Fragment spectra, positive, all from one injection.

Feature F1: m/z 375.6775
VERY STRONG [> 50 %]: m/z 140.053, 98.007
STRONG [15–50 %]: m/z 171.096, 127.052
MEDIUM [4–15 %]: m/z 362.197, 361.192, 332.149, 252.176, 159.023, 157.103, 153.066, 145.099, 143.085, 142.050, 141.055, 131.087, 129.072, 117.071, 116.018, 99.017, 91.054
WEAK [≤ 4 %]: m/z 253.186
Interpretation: Fragments with one fitting formula: 157.103 C12H13+, 131.087 C10H11+, 117.071 C9H9+, 91.054 C7H7+. RT = 305 s

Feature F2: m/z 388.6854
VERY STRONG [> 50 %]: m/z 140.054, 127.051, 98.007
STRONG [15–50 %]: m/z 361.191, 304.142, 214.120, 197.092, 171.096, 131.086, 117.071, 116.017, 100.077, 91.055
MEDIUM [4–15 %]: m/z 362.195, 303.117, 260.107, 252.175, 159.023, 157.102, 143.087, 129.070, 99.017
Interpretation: Fragments with one fitting formula: 157.102 C12H13+, 143.087 C11H11+, 131.086 C10H11+, 129.070 C10H9+, 117.071 C9H9+, 91.055 C7H7+. Often a marker: 91.055 (benzyl or tropylium); isomers are possible. RT = 313 s

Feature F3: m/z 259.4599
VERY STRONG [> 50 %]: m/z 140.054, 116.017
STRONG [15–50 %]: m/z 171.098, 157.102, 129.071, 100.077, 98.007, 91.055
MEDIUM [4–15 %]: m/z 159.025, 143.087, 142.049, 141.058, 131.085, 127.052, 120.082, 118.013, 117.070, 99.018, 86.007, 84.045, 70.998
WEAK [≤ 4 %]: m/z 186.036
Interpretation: Unknown. RT = 314 s

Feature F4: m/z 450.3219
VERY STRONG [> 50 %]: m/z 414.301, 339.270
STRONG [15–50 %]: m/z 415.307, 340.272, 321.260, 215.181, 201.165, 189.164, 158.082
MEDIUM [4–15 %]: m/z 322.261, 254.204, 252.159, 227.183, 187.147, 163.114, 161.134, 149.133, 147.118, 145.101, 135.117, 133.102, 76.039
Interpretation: [M+H]+ of C26H43NO5, probably Glycoursodeoxycholic acid, CC(CCC(=O)NCC(=O)O)C1CCC2C3C(O)CC4CC(O)CCC4(C)C3CCC12C. Class: Steroids and steroid derivatives. RT = 315 s.
Structure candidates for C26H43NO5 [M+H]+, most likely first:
  Glycoursodeoxycholic acid, CC(CCC(=O)NCC(=O)O)C1CCC2C3C(O)CC4CC(O)CCC4(C)C3CCC12C: 82%
  glycodeoxycholic acid, CC(CCC(=O)NCC(=O)O)C1CCC2C3CCC4CC(O)CCC4(C)C3CC(O)C12C: 3%
  something else: 15%
Peak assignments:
  76.039 C2H6NO2+
  133.102 C10H13+
  135.117 C10H15+
  145.101 C11H13+
  147.118 C11H15+
  149.133 C11H17+
  158.082 C7H12NO3+
  161.134 C12H17+
  189.164 C14H21+
  201.165 C15H21+
  215.181 C16H23+
  252.159 C14H22NO3+
  321.260 C24H33+
  339.270 C24H35O+
  414.301 C26H40NO3+ loss of 2 H2O

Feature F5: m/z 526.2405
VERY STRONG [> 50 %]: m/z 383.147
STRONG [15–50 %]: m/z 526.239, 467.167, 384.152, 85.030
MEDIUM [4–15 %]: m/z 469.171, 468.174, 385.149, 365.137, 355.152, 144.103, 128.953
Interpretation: Precursor loses C3H9N to 467.167. Fragments with one fitting formula: 85.030 C4H5O2+. RT = 318 s

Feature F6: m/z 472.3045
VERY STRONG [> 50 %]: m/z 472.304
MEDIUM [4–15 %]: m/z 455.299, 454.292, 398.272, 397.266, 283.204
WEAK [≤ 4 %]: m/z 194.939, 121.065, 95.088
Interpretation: Ion formula C26H43NNaO5+; adduct and structure open. A better scan would help confirm this. RT = 320 s

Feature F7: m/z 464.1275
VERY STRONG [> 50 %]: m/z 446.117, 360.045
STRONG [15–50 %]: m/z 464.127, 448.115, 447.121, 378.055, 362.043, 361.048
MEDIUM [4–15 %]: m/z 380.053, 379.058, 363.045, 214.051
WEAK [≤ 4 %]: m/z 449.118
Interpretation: Tentatively COc1cc2c(cc1C(O)c1cccc(Cl)c1F)c(=O)c(C(=O)O)cn2C(CO)C(C)C or a related isomer (C23H23ClFNO6, [M+H]+). Class: Quinolines and derivatives. RT = 321 s.
Structure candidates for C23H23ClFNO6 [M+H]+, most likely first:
  COc1cc2c(cc1C(O)c1cccc(Cl)c1F)c(=O)c(C(=O)O)cn2C(CO)C(C)C: 30%
  COc1cc2c(cc1Cc1ccc(O)c(Cl)c1F)c(=O)c(C(=O)O)cn2C(CO)C(C)C: 22%
  COc1cc2c(cc1Cc1cccc(Cl)c1F)c(O)c(C(=O)O)c(=O)n2C(CO)C(C)C: 4%
  something else: 44%
Peak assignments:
  360.045 C18H12ClFNO4+
  378.055 C18H14ClFNO5+ loss of C5H10O
  380.053 C21H12ClFNO3+ loss of C2H12O3
  446.117 C23H22ClFNO5+ loss of H2O
  464.127 C23H24ClFNO6+ (precursor)

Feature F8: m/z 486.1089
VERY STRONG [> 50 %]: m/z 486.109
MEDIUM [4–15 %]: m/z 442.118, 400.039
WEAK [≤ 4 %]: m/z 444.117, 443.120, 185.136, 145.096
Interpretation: Likely formula C23H23ClFNO6 ([M+Na]+, ion C23H23ClFNNaO6+). Class: Quinolines and derivatives. This ion alone may not settle the call. RT = 321 s.
Peak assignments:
  185.136 C11H18FO+
  442.118 C22H23ClFNNaO4+ loss of CO2
  486.109 C23H23ClFNNaO6+ (precursor)

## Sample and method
Source: Homo sapiens
MS platform: maXis
Preparation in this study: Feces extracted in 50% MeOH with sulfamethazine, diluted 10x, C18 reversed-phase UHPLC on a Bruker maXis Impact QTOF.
Sample: method: C18 RP-UHPLC, Bruker maXis Impact; material: feces; extract: 50% methanol; clinical group: HIV infection with opioid and methamphetamine addiction; treatment: with buffer
Title: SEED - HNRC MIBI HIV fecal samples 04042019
